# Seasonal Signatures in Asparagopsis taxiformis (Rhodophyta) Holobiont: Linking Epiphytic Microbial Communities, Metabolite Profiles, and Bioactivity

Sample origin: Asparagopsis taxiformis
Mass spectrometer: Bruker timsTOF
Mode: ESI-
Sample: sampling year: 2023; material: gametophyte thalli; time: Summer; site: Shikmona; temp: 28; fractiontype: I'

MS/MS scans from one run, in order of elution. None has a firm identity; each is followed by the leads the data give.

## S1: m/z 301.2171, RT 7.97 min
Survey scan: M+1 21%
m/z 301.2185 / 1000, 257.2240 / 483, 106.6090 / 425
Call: Composition C20H29O2-; not identified further. This scan alone may not settle the call.

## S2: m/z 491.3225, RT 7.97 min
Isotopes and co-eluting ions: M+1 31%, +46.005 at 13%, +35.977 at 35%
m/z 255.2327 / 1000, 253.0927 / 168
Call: C25H47O9-; most likely C25H48O9 as [M-H]-. No structure assigned. This scan alone may not settle the call.
Peaks: 253.0927 = C9H17O8-; 255.2327 = C16H31O2-

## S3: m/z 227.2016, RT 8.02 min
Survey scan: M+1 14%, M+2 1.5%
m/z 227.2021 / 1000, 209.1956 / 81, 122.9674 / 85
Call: Best ion formula, uncertain: C14H27O2-.

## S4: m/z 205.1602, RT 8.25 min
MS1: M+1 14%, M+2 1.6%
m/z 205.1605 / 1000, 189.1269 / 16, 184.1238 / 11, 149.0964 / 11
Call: Composition C14H21O-; not identified further. This scan alone may not settle the call.

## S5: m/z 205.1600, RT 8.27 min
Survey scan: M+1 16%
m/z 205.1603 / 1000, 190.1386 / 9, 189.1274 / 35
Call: Composition C14H21O-; not identified further. This scan alone may not settle the call.

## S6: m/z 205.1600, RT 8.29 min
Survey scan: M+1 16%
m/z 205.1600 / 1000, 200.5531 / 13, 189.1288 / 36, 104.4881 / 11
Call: C14H21O-; most likely C14H22O as [M-H]-. No structure assigned. Class: Benzene and substituted derivatives. This scan alone may not settle the call.
Possible structures for C14H22O [M-H]- (probability): 0.30 2,4-di-tert-Butylphenol, CC(C)(C)c1ccc(O)c(C(C)(C)C)c1; 0.17 2,6-Di-tert-butylphenol, CC(C)(C)c1cccc(C(C)(C)C)c1O; 0.15 2,5-Di-tert-butylphenol, CC(C)(C)c1ccc(C(C)(C)C)c(O)c1; 0.07 3,5-Di-tert-butylphenol, CC(C)(C)c1cc(O)cc(C(C)(C)C)c1; 0.03 3,4-ditert-butylphenol, CC(C)(C)c1ccc(O)cc1C(C)(C)C; 0.28 something else
Peaks: 189.1288 = C13H17O- (loss of CH4); 205.1600 = C14H21O- precursor

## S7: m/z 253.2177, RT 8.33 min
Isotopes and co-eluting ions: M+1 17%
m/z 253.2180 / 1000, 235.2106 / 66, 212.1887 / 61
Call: Composition C16H29O2-; not identified further. This scan alone may not settle the call.

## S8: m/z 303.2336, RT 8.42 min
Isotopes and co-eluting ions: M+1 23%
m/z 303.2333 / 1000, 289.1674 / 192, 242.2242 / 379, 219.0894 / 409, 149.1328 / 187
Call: Best ion formula, uncertain: C20H31O2-.
